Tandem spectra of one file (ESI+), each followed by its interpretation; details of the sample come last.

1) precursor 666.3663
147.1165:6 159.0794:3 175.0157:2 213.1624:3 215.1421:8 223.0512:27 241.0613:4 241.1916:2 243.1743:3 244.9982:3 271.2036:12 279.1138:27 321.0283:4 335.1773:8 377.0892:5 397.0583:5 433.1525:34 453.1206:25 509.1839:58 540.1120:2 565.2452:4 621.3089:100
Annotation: Mass differences fit C2H7N to 621.3089. Low-mass fragments fit 147.1165 C11H15+. RT 2501 s.

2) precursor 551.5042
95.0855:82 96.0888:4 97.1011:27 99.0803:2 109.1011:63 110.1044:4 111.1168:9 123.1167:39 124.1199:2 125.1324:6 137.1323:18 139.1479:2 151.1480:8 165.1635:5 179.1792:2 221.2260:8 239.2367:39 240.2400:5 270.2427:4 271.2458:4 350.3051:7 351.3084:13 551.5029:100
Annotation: Composition C35H67O4+; not identified further. Confidence 1.00. RT 2910 s.
Peak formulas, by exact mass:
- 95.0855 = C7H11+
- 97.1011 = C7H13+
- 109.1011 = C8H13+
- 111.1168 = C8H15+
- 123.1167 = C9H15+
- 125.1324 = C9H17+
- 137.1323 = C10H17+
- 151.1480 = C11H19+
- 165.1635 = C12H21+
- 221.2260 = C16H29+
- 239.2367 = C16H31O+
- 551.5029 = precursor

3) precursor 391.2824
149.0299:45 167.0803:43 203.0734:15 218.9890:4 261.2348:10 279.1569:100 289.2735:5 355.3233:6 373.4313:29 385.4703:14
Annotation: Best ion formula, uncertain: C24H39O4+. RT 2933 s.

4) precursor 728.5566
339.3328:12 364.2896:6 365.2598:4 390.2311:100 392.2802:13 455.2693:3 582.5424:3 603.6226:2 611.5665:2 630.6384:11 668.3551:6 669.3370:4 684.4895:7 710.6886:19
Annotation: A weak lead: PE 36:1, C41H80NO8P, [M+H-H2O]+. Confidence 0.56. RT 3526 s.
Peak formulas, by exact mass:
- 390.2311 = C23H35O3P+•
- 392.2802 = C23H38NO4+

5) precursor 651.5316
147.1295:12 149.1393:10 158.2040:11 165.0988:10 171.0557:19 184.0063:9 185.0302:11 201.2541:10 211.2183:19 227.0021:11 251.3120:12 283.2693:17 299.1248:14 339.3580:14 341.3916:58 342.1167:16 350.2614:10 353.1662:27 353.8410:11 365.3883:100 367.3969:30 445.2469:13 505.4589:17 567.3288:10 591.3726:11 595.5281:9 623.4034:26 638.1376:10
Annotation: Composition C43H71O4+; not identified further. A better scan would help confirm this. Much of the strong signal is not assigned to this ion. RT 2792 s.

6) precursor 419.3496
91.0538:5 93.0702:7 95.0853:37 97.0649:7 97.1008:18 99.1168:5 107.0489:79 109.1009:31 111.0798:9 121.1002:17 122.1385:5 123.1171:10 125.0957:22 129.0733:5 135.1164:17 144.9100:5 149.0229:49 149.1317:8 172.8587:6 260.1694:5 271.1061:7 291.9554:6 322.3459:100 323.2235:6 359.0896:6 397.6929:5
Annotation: Best ion formula, uncertain: C27H47O3+. Confidence 0.66. RT 3728 s.
Peak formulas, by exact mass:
- 91.0538 = C7H7+
- 93.0702 = C7H9+
- 95.0853 = C7H11+
- 97.0649 = C6H9O+
- 97.1008 = C7H13+
- 99.1168 = C7H15+
- 107.0489 = C7H7O+
- 109.1009 = C8H13+
- 111.0798 = C7H11O+
- 121.1002 = C9H13+
- 123.1171 = C9H15+
- 125.0957 = C8H13O+
- 135.1164 = C10H15+
- 149.1317 = C11H17+
Chance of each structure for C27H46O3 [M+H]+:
- 7alpha,25-dihydroxycholesterol, CC(CCCC(C)(C)O)C1CCC2C3C(O)C=C4CC(O)CCC4(C)C3CCC12C 0.20
- not listed 0.80

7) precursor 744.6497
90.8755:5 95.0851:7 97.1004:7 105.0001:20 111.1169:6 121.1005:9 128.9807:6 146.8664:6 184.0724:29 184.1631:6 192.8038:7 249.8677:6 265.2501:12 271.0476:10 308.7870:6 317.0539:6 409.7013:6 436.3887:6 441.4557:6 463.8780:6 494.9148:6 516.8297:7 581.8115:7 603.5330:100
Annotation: Low-mass fragments fit 121.1005 C9H13+, 111.1169 C8H15+, 97.1004 C7H13+, 95.0851 C7H11+. Formula candidates: C47H86NO5+ (49% of fragment height). RT 3950 s.

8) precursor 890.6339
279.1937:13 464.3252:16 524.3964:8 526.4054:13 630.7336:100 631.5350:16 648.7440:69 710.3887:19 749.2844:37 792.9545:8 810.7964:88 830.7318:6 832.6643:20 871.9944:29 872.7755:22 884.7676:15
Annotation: Best ion formula, uncertain: C48H92NO11S+. A better scan would help confirm this. Much of the strong signal is not assigned to this ion. RT 3411 s.

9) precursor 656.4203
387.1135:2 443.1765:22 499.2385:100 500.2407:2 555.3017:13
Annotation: Formula candidates: C31H62NO13+ (93% of fragment height). RT 2915 s.

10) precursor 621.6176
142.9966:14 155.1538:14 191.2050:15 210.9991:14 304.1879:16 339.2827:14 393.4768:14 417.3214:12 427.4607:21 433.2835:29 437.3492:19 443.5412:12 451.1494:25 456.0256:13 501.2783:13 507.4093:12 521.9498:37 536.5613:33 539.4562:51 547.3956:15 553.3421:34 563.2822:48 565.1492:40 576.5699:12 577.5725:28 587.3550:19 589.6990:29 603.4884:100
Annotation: Low-mass fragments fit 155.1538 C9H19N2+, 142.9966 C5H3O5+. RT 1781 s.

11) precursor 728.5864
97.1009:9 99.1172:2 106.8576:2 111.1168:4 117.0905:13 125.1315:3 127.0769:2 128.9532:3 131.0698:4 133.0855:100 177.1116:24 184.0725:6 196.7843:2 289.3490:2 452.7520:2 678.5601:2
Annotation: [M+NH4]+ of C38H78O11; a weak lead is CCCCCCCCCCCCCCCCCCOCCOCCOCCOCCOCCOCCOCCOCCOCCOCCO or something close to it. Confidence 0.62. RT 1905 s.
Peak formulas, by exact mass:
- 97.1009 = C7H13+
- 111.1168 = C8H15+
- 117.0905 = C6H13O2+
Chance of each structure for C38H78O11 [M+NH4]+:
- CCCCCCCCCCCCCCCCCCOCCOCCOCCOCCOCCOCCOCCOCCOCCOCCO 0.62
- not listed 0.38

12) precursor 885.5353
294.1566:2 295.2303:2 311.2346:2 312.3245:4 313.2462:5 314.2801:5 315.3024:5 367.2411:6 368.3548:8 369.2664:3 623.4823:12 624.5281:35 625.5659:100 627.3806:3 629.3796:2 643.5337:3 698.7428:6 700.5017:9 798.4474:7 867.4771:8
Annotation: Best ion formula, uncertain: C47H80O13P+. The selected precursor is its M+2 isotope peak. RT 2555 s.

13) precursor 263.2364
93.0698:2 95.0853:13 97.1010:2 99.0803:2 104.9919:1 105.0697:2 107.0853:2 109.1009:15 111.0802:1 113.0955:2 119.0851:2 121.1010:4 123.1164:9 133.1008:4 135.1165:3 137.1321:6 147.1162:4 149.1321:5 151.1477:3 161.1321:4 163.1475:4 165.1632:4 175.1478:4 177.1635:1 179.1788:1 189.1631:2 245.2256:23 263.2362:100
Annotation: Composition C18H31O+; not identified further. Confidence 1.00. RT 2274 s.
Peak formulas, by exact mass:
- 93.0698 = C7H9+
- 95.0853 = C7H11+
- 97.1010 = C7H13+
- 99.0803 = C6H11O+
- 105.0697 = C8H9+
- 107.0853 = C8H11+
- 109.1009 = C8H13+
- 111.0802 = C7H11O+
- 113.0955 = C7H13O+
- 119.0851 = C9H11+
- 121.1010 = C9H13+
- 123.1164 = C9H15+
- 133.1008 = C10H13+
- 135.1165 = C10H15+
- 137.1321 = C10H17+
- 147.1162 = C11H15+
- 149.1321 = C11H17+
- 151.1477 = C11H19+
- 161.1321 = C12H17+
- 163.1475 = C12H19+
- 165.1632 = C12H21+ (loss of C6H10O)
- 175.1478 = C13H19+ (loss of C5H12O)
- 177.1635 = C13H21+ (loss of C5H10O)
- 179.1788 = C13H23+ (loss of C5H8O)
- 189.1631 = C14H21+ (loss of C4H10O)
- 245.2256 = C18H29+ (loss of H2O)
- 263.2362 = precursor

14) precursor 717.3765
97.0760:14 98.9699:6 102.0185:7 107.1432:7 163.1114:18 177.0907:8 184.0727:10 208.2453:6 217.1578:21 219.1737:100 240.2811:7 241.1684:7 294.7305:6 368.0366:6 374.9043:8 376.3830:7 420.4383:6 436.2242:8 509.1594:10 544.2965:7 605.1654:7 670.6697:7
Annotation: Low-mass fragments fit 163.1114 C11H15O+, 102.0185 C3H4NO3+, 97.0760 C5H9N2+. RT 2156 s.

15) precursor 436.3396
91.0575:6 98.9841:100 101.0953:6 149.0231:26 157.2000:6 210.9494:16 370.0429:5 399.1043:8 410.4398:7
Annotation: Best ion formula, uncertain: C26H46NO4+. Much of the strong signal is not assigned to this ion. RT 2945 s.

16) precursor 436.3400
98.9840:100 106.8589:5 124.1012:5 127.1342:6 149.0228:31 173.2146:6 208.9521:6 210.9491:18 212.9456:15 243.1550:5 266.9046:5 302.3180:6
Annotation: Best ion formula, uncertain: C26H46NO4+. Much of the strong signal is not assigned to this ion. RT 3552 s.

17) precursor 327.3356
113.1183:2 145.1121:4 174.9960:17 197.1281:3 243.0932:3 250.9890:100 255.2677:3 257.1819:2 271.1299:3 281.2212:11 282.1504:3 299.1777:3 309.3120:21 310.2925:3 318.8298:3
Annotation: Best ion formula, uncertain: C20H43N2O+. This ion alone may not settle the call. Much of the strong signal is not assigned to this ion. RT 1748 s.

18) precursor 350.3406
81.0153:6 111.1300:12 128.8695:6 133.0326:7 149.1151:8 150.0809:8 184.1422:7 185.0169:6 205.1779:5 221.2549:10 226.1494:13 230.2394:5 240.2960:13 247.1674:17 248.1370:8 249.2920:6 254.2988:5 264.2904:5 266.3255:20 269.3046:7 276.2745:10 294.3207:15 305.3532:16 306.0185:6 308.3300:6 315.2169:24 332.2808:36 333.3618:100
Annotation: Composition C23H44NO+; not identified further. A better scan would help confirm this. RT 2103 s.

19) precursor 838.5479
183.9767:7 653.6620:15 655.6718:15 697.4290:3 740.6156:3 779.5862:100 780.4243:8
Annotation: Best ion formula, uncertain: C46H79NO10P+. The selected precursor is its M+2 isotope peak. RT 3583 s.

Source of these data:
Organism: Mus musculus
Instrument: LTQ Orbitrap Velos
Study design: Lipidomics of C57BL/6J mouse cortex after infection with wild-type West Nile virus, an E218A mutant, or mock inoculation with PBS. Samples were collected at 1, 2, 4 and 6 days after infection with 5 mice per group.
Extract: MPLEx chloroform/methanol, lipid phase
Time: 6 days
Material: brain cortex
Strain: C57BL/6J
Method: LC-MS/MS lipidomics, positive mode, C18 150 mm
Treatment: mock (PBS)
Data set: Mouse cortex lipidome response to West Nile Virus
